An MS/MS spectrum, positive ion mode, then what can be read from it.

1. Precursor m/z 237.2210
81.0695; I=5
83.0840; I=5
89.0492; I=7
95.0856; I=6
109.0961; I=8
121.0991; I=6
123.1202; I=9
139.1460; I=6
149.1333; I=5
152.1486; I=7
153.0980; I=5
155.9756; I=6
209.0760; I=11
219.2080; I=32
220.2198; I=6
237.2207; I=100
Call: C16H29O+; most likely C16H28O as [M+H]+. No structure assigned. It comes off at 7.2 min.

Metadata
Organism or sample type: Homo sapiens
Instrument: maXis
Study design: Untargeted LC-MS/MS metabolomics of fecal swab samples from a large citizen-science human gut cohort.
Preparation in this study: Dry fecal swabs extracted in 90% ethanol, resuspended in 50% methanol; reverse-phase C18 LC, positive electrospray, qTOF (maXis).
Material: feces
Extract: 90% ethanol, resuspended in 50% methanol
Dataset: AmericanGut3K dataset
